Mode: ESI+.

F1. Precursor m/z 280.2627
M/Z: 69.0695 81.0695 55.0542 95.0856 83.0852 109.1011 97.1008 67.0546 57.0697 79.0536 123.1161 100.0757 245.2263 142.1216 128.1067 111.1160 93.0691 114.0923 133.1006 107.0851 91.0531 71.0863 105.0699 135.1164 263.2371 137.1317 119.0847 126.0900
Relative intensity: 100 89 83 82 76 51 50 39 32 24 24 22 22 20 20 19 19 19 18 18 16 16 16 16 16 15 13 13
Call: Tentatively the lipid FA 18:2 amide (C18H33NO, [M+H]+). Estimated probability 0.66. Elutes at 630 s.
Peaks: 263.2371 C18H31O+ (NH3 lost); 245.2263 C18H29+ (H2O + NH3 lost); 142.1216 C8H16NO+; 137.1317 C10H17+; 135.1164 C10H15+; 133.1006 C10H13+; 128.1067 C7H14NO+; 126.0900 C7H12NO+; 123.1161 C9H15+; 119.0847 C9H11+; 114.0923 C6H12NO+; 111.1160 C8H15+; 109.1011 C8H13+; 107.0851 C8H11+; 105.0699 C8H9+; 100.0757 C5H10NO+; 97.1008 C7H13+; 95.0856 C7H11+; 93.0691 C7H9+; 91.0531 C7H7+; 83.0852 C6H11+; 81.0695 C6H9+; 79.0536 C6H7+; 71.0863 C5H11+; 69.0695 C5H9+; 67.0546 C5H7+; 57.0697 C4H9+; 55.0542 C4H7+

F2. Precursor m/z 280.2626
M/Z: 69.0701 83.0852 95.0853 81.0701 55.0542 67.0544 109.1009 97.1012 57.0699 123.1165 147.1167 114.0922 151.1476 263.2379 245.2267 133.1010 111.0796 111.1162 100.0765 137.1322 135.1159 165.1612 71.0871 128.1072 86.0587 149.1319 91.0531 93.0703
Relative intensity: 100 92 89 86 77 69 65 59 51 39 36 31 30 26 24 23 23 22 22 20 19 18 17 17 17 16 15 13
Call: Tentatively the lipid FA 18:2 amide (C18H33NO, [M+H]+). Estimated probability 0.66. Elutes at 631 s.
Peaks: 263.2379 C18H31O+ (NH3 lost); 245.2267 C18H29+ (H2O + NH3 lost); 151.1476 C11H19+; 149.1319 C11H17+; 147.1167 C11H15+; 137.1322 C10H17+; 135.1159 C10H15+; 133.1010 C10H13+; 128.1072 C7H14NO+; 123.1165 C9H15+; 114.0922 C6H12NO+; 111.1162 C8H15+; 111.0796 C7H11O+; 109.1009 C8H13+; 100.0765 C5H10NO+; 97.1012 C7H13+; 95.0853 C7H11+; 93.0703 C7H9+; 91.0531 C7H7+; 86.0587 C4H8NO+; 83.0852 C6H11+; 81.0701 C6H9+; 69.0701 C5H9+; 67.0544 C5H7+; 57.0699 C4H9+; 55.0542 C4H7+

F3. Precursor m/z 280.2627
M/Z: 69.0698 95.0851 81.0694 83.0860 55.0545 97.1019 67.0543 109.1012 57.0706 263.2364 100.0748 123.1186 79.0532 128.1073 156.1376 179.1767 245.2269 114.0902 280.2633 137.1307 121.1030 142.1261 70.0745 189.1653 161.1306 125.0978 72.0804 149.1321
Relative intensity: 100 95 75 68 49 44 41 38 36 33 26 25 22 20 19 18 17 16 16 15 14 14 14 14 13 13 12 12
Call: Tentatively the lipid FA 18:2 amide (C18H33NO, [M+H]+). Estimated probability 0.64. Elutes at 643 s.
Peaks: 280.2633 C18H34NO+ (precursor); 263.2364 C18H31O+ (NH3 lost); 245.2269 C18H29+ (H2O + NH3 lost); 156.1376 C9H18NO+; 149.1321 C11H17+; 128.1073 C7H14NO+; 114.0902 C6H12NO+; 109.1012 C8H13+; 100.0748 C5H10NO+; 97.1019 C7H13+; 95.0851 C7H11+; 83.0860 C6H11+; 81.0694 C6H9+; 79.0532 C6H7+; 72.0804 C4H10N+; 69.0698 C5H9+; 67.0543 C5H7+; 57.0706 C4H9+; 55.0545 C4H7+

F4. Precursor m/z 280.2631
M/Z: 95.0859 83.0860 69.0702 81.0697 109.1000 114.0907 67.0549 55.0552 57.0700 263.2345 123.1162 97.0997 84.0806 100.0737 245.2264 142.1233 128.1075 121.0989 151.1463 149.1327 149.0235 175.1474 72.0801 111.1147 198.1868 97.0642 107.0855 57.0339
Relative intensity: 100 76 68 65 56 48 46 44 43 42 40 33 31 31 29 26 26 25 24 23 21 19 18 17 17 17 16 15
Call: Tentatively the lipid FA 18:2 amide (C18H33NO, [M+H]+). Estimated probability 0.64. Elutes at 644 s.
Peaks: 263.2345 C18H31O+ (NH3 lost); 245.2264 C18H29+ (H2O + NH3 lost); 149.1327 C11H17+; 142.1233 C8H16NO+; 128.1075 C7H14NO+; 123.1162 C9H15+; 114.0907 C6H12NO+; 109.1000 C8H13+; 107.0855 C8H11+; 97.0997 C7H13+; 97.0642 C6H9O+; 95.0859 C7H11+; 84.0806 C5H10N+; 83.0860 C6H11+; 81.0697 C6H9+; 72.0801 C4H10N+; 69.0702 C5H9+; 67.0549 C5H7+; 57.0700 C4H9+; 57.0339 C3H5O+; 55.0552 C4H7+

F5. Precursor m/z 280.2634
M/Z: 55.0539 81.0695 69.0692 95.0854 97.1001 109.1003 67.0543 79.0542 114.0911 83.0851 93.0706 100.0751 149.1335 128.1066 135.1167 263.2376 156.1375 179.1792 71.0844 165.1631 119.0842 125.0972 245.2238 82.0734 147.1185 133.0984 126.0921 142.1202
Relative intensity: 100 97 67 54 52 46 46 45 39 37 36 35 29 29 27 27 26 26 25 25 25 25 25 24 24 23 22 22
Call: Tentatively the lipid FA 18:2 amide (C18H33NO, [M+H]+). Estimated probability 0.63. Elutes at 644 s.
Peaks: 263.2376 C18H31O+ (NH3 lost); 179.1792 C13H23+; 165.1631 C12H21+; 156.1375 C9H18NO+; 149.1335 C11H17+; 135.1167 C10H15+; 128.1066 C7H14NO+; 126.0921 C7H12NO+; 119.0842 C9H11+; 114.0911 C6H12NO+; 109.1003 C8H13+; 100.0751 C5H10NO+; 97.1001 C7H13+; 95.0854 C7H11+; 93.0706 C7H9+; 83.0851 C6H11+; 81.0695 C6H9+; 79.0542 C6H7+; 71.0844 C5H11+; 69.0692 C5H9+; 67.0543 C5H7+; 55.0539 C4H7+

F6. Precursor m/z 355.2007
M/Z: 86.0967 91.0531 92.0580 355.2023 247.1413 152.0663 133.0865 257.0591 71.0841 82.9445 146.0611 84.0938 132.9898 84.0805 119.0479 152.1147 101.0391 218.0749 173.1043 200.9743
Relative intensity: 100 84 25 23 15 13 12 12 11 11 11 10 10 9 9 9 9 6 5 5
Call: Tentative composition C21H27N2O3+. A better scan would help confirm this. Estimated probability 0.89. Elutes at 659 s.
Peaks: 355.2023 C21H27N2O3+ (precursor); 119.0479 C8H7O+; 101.0391 C8H5+; 91.0531 C7H7+; 86.0967 C5H12N+; 84.0805 C5H10N+; 71.0841 C5H11+

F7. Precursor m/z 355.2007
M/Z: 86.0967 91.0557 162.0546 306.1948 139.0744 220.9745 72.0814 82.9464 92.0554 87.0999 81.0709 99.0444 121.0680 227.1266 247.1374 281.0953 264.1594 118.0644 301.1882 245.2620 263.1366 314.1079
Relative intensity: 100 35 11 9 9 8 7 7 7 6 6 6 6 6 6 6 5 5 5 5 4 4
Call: Tentative composition C21H27N2O3+. Estimated probability 0.83. Elutes at 673 s.
Peaks: 301.1882 C18H25N2O2+ (C3H2O lost); 264.1594 C15H22NO3+ (C6H5N lost); 263.1366 C14H19N2O3+ (C7H8 lost); 162.0546 C9H8NO2+; 139.0744 C8H11O2+; 118.0644 C8H8N+; 99.0444 C5H7O2+; 86.0967 C5H12N+; 81.0709 C6H9+; 72.0814 C4H10N+

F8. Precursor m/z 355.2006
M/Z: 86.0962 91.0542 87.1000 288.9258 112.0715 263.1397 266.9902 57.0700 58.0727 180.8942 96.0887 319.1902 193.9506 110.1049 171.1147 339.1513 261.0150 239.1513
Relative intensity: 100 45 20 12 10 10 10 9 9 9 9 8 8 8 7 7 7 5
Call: Tentative composition C21H27N2O3+. Estimated probability 0.86. Elutes at 679 s.
Peaks: 263.1397 C14H19N2O3+ (C7H8 lost); 91.0542 C7H7+; 86.0962 C5H12N+; 57.0700 C4H9+

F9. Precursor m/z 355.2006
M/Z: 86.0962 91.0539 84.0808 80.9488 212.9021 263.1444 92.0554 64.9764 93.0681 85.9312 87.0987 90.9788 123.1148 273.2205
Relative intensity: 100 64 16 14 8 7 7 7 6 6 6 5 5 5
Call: Tentative composition C21H27N2O3+. A better scan would help confirm this. Estimated probability 0.84. Elutes at 683 s.
Peaks: 263.1444 C19H19O+ (C2H8N2O2 lost); 91.0539 C7H7+; 86.0962 C5H12N+; 84.0808 C5H10N+

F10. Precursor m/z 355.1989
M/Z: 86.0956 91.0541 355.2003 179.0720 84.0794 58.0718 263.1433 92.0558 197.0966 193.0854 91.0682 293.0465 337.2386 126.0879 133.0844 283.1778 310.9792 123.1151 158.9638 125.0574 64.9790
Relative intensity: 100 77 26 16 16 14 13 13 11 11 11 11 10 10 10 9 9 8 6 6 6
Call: Tentative composition C21H27N2O3+. A better scan would help confirm this. Estimated probability 0.87. Elutes at 686 s.
Peaks: 355.2003 C21H27N2O3+ (precursor); 283.1778 C18H23N2O+ (C3H4O2 lost); 263.1433 C19H19O+ (C2H8N2O2 lost); 197.0966 C14H13O+; 193.0854 C11H13O3+; 91.0541 C7H7+; 86.0956 C5H12N+; 84.0794 C5H10N+

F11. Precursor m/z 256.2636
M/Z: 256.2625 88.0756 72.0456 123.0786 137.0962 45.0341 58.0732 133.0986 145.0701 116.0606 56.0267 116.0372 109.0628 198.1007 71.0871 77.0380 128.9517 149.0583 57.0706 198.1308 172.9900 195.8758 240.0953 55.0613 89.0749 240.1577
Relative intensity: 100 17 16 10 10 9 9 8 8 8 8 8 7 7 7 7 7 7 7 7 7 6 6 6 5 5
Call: The ion is C16H34NO+. A better scan would help confirm this. Elutes at 699 s.

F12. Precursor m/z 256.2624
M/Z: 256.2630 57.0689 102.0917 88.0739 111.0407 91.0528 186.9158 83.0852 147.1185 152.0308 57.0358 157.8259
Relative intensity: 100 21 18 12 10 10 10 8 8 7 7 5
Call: C16H34NO+; most likely C16H33NO as [M+H]+. No structure assigned. Elutes at 700 s.

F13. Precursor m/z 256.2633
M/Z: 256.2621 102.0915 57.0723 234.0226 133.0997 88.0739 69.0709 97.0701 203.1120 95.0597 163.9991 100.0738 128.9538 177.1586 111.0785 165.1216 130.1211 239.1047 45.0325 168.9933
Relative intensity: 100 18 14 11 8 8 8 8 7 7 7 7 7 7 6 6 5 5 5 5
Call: C16H34NO+; most likely C16H33NO as [M+H]+. No structure assigned. Elutes at 700 s.

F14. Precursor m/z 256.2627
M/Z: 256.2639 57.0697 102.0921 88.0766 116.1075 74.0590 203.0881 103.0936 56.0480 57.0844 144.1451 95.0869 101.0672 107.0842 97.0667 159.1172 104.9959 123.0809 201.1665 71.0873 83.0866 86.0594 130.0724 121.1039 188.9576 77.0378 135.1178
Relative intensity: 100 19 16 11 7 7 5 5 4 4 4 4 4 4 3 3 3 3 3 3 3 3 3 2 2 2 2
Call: Likely Palmitamide, CCCCCCCCCCCCCCCC(N)=O or a close isomer (C16H33NO, [M+H]+). Likely class: Fatty Acyls. Estimated probability 0.88. Elutes at 702 s.
Peaks: 256.2639 C16H34NO+ (precursor); 135.1178 C10H15+; 116.1075 C6H14NO+; 107.0842 C8H11+; 102.0921 C5H12NO+; 88.0766 C4H10NO+; 86.0594 C4H8NO+; 83.0866 C6H11+; 74.0590 C3H8NO+; 57.0697 C4H9+
Chance of each structure for C16H33NO [M+H]+: Palmitamide, CCCCCCCCCCCCCCCC(N)=O: 0.26; none of these: 0.74

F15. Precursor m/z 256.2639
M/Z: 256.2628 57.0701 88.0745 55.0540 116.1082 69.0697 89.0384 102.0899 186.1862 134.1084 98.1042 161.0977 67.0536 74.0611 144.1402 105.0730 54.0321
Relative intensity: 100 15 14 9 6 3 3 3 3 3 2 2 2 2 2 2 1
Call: [M+H]+ of C16H33NO; a weak lead is Palmitamide, CCCCCCCCCCCCCCCC(N)=O or something close to it. Likely class: Fatty Acyls. Estimated probability 0.68. Elutes at 703 s.
Peaks: 256.2628 C16H34NO+ (precursor); 186.1862 C11H24NO+ (C5H10 lost); 102.0899 C5H12NO+; 88.0745 C4H10NO+; 74.0611 C3H8NO+; 69.0697 C5H9+; 67.0536 C5H7+; 57.0701 C4H9+; 55.0540 C4H7+
Chance of each structure for C16H33NO [M+H]+: Palmitamide, CCCCCCCCCCCCCCCC(N)=O: 0.36; amylamine-C11:0, CCCCCCCCCCC(=O)NCCCCC: 0.04; none of these: 0.60

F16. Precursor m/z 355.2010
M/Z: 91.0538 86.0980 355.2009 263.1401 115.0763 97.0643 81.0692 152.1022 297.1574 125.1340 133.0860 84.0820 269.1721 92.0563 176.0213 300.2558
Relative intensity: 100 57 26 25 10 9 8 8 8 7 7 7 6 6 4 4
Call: Tentative composition C21H27N2O3+. A better scan would help confirm this. Estimated probability 0.82. Elutes at 712 s.
Peaks: 355.2009 C21H27N2O3+ (precursor); 297.1574 C18H21N2O2+ (C3H6O lost); 263.1401 C14H19N2O3+ (C7H8 lost); 115.0763 C6H11O2+; 97.0643 C6H9O+; 91.0538 C7H7+; 81.0692 C6H9+

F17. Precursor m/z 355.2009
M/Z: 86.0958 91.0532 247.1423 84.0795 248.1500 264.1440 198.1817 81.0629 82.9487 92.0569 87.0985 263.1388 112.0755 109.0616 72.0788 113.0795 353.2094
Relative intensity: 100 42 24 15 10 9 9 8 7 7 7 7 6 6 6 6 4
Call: Tentative composition C21H27N2O3+. A better scan would help confirm this. Estimated probability 0.89. Elutes at 717 s.
Peaks: 263.1388 C14H19N2O3+ (C7H8 lost); 247.1423 C14H19N2O2+; 112.0755 C6H10NO+; 109.0616 C2H9N2O3+; 91.0532 C7H7+; 86.0958 C5H12N+; 84.0795 C5H10N+

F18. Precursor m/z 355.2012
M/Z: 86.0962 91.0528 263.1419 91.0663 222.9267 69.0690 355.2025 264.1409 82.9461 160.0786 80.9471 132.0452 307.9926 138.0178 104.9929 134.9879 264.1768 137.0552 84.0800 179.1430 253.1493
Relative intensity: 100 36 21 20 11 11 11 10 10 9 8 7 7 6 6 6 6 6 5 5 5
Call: The ion is C21H27N2O3+. A better scan would help confirm this. Estimated probability 0.93. Elutes at 724 s.
Peaks: 355.2025 C21H27N2O3+ (precursor); 263.1419 C19H19O+ (C2H8N2O2 lost); 179.1430 C12H19O+; 138.0178 C6H4NO3+; 132.0452 C8H6NO+; 91.0528 C7H7+; 86.0962 C5H12N+; 84.0800 C5H10N+; 69.0690 C5H9+

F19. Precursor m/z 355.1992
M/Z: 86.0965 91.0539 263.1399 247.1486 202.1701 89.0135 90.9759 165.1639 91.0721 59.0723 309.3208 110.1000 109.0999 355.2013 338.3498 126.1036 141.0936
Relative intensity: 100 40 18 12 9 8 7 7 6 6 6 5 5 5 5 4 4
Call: Tentative composition C21H27N2O3+. A better scan would help confirm this. Estimated probability 0.89. Elutes at 726 s.
Peaks: 355.2013 C21H27N2O3+ (precursor); 263.1399 C14H19N2O3+ (C7H8 lost); 247.1486 C19H19+; 165.1639 C12H21+; 109.0999 C8H13+; 91.0539 C7H7+; 86.0965 C5H12N+

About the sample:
Organism or sample type: Nepenthes x ventrata
Mass spectrometer: Bruker Daltonics maXis series
Study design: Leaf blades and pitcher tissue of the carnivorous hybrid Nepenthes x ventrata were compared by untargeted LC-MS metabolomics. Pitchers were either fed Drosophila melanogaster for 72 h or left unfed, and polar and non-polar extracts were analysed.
Treatment: untreated (no prey)
Material: pitcher tissue
Time: 0 h
Extract: non-polar (MTBE)
Method: diluted 1:10 injection, positive mode
Project: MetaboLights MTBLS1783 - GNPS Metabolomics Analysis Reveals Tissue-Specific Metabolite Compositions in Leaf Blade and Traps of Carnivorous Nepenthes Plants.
